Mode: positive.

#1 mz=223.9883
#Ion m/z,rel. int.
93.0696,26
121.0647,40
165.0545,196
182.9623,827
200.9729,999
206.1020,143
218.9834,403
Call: Likely inorganic or metal-containing ion. (p = 0.65). Retention 0.5 min.

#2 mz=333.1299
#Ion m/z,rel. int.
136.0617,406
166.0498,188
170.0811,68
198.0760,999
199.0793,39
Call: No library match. No formula scored well. Fragments with one fitting formula: 170.0811 C8H12NO3+, 136.0617 C5H6N5+. Possible markers: 136.0617 (protonated adenine). Retention 0.6 min.

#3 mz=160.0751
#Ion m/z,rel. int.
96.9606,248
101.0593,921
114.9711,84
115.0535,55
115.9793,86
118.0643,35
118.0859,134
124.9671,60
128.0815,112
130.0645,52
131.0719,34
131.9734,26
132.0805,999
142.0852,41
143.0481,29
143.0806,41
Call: Ion C10H10NO+, likely [M+H]+ of C10H9NO; structure open. Some main peaks are unassigned, so the spectrum may be mixed. Retention 0.9 min.

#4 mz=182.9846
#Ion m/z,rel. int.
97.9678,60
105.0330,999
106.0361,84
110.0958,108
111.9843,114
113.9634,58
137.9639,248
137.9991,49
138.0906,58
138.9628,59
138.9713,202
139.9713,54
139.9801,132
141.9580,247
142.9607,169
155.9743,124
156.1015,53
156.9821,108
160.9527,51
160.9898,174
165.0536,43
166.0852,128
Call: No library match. No formula scored well. Mass differences fit HCN to 155.9743, HNCO to 139.9801, CH3NO to 137.9639. Retention 0.3 min.

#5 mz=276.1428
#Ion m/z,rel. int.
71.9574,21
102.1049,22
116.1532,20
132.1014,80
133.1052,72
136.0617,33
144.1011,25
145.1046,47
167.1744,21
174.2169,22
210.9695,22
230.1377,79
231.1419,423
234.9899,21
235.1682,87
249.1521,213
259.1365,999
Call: The ion is C12H22NO6+. Another ion of the same compound would help confirm this. Some main peaks are unassigned, so the spectrum may be mixed. Retention 0.9 min.

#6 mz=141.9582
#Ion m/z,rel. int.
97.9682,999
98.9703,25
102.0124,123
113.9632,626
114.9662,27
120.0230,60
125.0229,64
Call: Likely inorganic or metal-containing ion. (p = 0.80). Retention 0.3 min.

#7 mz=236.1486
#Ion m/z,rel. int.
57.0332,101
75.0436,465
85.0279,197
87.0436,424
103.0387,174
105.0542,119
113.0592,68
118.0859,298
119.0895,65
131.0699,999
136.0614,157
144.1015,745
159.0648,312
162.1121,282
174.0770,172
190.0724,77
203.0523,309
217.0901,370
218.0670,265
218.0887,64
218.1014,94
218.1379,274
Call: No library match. Tentative formulas, best first: C10H22NO5+ (70% of fragment height). The first would be C10H21NO5 as [M+H]+. Assuming C10H22NO5+: fragment formulas: 218.1379 C10H20NO4+, 162.1121 C7H16NO3+, 159.0648 C7H11O4+, 144.1015 C7H14NO2+, 131.0699 C6H11O3+, 118.0859 C5H12NO2+, 113.0592 C6H9O2+, 105.0542 C4H9O3+, 103.0387 C4H7O3+, 87.0436 C4H7O2+, 85.0279 C4H5O2+, 75.0436 C3H7O2+, 57.0332 C3H5O+. Mass differences fit H2O to 218.1379. Retention 0.7 min.

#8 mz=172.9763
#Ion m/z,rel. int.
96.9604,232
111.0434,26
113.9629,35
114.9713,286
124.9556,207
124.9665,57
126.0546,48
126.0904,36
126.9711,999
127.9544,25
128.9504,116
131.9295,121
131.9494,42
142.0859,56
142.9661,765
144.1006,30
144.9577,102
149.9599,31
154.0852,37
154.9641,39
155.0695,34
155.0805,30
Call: Likely inorganic or metal-containing ion. (p = 0.80). Retention 0.8 min.

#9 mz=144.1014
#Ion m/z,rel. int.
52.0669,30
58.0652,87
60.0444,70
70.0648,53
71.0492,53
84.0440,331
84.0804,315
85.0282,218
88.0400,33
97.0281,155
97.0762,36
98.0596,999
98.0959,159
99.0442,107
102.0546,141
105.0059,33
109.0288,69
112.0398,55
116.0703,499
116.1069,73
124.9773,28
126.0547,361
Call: Ion formula probably C7H14NO2+. This spectrum alone may not be enough to confirm it. (p = 0.83). Retention 0.7 min.
Assigned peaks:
  58.0652 = C3H8N+ loss of C4H6O2
  60.0444 = C2H6NO+ loss of C5H8O
  70.0648 = C4H8N+ loss of C3H6O2
  71.0492 = C4H7O+ loss of C3H7NO
  84.0440 = C4H6NO+ loss of C3H8O
  84.0804 = C5H10N+ loss of C2H4O2
  85.0282 = C4H5O2+ loss of C3H9N
  98.0596 = C5H8NO+ loss of C2H6O
  98.0959 = C6H12N+ loss of CH2O2
  99.0442 = C5H7O2+ loss of C2H7N
  102.0546 = C4H8NO2+ loss of C3H6
  116.0703 = C5H10NO2+ loss of C2H4
  116.1069 = C6H14NO+ loss of CO

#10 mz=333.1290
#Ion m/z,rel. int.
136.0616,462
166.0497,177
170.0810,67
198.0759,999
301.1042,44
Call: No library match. Tentative formulas, best first: C14H17N6O4+ (100% of fragment height). The first would be C14H16N6O4 as [M+H]+. Assuming C14H17N6O4+: fragment formulas: 301.1042 C13H13N6O3+, 198.0759 C9H12NO4+, 170.0810 C8H12NO3+, 166.0497 C8H8NO3+, 136.0616 C5H6N5+. Retention 1.1 min.

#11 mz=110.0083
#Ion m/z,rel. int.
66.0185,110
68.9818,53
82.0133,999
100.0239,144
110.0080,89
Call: Likely magnesium adduct ion: MgC3H4NO2+. (p = 0.71). Retention 0.5 min.

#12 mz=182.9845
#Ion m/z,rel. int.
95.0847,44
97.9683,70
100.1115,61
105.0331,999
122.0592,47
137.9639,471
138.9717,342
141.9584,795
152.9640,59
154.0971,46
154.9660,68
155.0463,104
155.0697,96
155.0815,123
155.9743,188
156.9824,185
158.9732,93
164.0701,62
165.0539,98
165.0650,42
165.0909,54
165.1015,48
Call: Likely inorganic or metal-containing ion. (p = 0.80). Retention 0.8 min.

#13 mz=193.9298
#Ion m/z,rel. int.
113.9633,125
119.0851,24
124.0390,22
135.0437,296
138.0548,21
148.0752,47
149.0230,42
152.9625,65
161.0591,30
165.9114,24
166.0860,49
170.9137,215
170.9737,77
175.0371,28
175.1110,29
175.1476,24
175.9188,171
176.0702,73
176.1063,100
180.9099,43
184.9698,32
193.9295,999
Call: Likely iron adduct ion: FeC3H5NO3Cl+. (p = 0.82). Retention 0.3 min.

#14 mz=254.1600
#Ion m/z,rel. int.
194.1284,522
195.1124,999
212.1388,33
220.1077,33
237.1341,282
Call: [M+H]+ of C11H19N5O2; a weak lead is Verpacamide A, NC(N)=NCCCC1NC(=O)C2CCCN2C1=O or something close to it. Likely class: Carboxylic acids and derivatives. (p = 0.59). Retention 0.9 min.
Assigned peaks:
  194.1284 = C10H16N3O+ loss of CH4N2O
  195.1124 = C10H15N2O2+ loss of CH5N3
  237.1341 = C11H17N4O2+ loss of NH3
Ranked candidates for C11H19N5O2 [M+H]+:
  0.59 Verpacamide A, NC(N)=NCCCC1NC(=O)C2CCCN2C1=O
  0.41 something else

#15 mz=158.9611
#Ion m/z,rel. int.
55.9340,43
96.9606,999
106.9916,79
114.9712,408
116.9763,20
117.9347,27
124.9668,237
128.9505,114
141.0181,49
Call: Likely inorganic or metal-containing ion. (p = 0.80). Retention 0.0 min.

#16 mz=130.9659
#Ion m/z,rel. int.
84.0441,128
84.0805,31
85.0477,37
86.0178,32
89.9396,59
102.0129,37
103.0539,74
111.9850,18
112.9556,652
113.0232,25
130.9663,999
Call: Likely iron adduct ion: FeC2H5NO2+. (p = 0.95). Retention 1.0 min.

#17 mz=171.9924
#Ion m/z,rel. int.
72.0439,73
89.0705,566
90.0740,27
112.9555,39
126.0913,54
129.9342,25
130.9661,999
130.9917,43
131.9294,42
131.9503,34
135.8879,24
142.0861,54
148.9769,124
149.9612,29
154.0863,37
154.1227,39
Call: Likely iron adduct ion: FeC4H8N2O2+. (p = 0.81). Retention 0.1 min.

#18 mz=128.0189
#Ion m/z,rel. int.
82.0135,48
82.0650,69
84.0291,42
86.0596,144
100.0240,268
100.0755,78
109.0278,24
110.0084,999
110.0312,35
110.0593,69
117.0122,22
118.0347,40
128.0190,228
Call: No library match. No formula scored well. Mass differences fit H2O to 110.0084, CO to 100.0240. Retention 0.5 min.

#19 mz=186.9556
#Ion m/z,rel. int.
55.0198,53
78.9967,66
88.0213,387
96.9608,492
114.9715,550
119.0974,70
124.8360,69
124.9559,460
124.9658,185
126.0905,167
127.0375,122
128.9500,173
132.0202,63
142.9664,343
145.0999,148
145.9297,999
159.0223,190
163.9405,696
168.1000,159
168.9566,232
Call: Likely inorganic or metal-containing ion. (p = 0.80). Retention 0.2 min.

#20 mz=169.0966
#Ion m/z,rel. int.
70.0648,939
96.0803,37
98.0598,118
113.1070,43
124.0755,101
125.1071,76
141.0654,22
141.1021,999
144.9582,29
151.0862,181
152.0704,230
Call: Tentatively Cyclo(-Ala-Pro), CC1N=C(O)C2CCCN2C1=O (C8H12N2O2, [M+H]+). Likely class: Carboxylic acids and derivatives. (p = 0.66). Retention 1.0 min.
Assigned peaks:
  70.0648 = C4H8N+ loss of C4H5NO2
  98.0598 = C5H8NO+ loss of C3H5NO
  113.1070 = C6H13N2+ loss of C2O2
  124.0755 = C7H10NO+ loss of CH3NO
  125.1071 = C7H13N2+ loss of CO2
  141.1021 = C7H13N2O+ loss of CO
  151.0862 = C8H11N2O+ loss of H2O
  152.0704 = C8H10NO2+ loss of NH3
Ranked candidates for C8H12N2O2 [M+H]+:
  0.66 Cyclo(-Ala-Pro), CC1N=C(O)C2CCCN2C1=O
  0.03 CC1C(=O)NC(=O)C2CCCN12
  0.31 something else

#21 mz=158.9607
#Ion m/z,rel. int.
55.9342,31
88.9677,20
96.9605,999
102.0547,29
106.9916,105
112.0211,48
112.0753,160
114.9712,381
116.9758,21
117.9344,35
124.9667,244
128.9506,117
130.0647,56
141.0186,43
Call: Likely inorganic or metal-containing ion. (p = 0.80). Retention 1.1 min.

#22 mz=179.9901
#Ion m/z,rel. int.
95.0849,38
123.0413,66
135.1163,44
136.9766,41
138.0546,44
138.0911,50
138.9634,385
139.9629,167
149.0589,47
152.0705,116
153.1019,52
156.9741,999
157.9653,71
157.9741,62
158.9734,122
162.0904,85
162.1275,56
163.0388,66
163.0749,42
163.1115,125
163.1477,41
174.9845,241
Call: Likely inorganic or metal-containing ion. This scan alone may not settle the call. (p = 0.78). Retention 0.4 min.

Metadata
Sample origin: Aspergillus sp. 3G and Phellinus noxius
Mass spectrometer: LTQ Orbitrap Elite
Study design: Aspergillus strain 3G was cocultured with the wood-rotting fungus Phellinus noxius and the extract was analysed by LC-MS/MS. The dataset supports molecular networking, with fellutamides as a keyword of interest.
Preparation in this study: Coculture extract analysed by LC-MS/MS on an LTQ Orbitrap Elite in positive mode.
Run details: strain: 3G; method: positive mode, LTQ Orbitrap Elite; treatment: co-culture with Phellinus noxius
Project: Aspergillus 3G cocultured with Phellinus noxius
Accession: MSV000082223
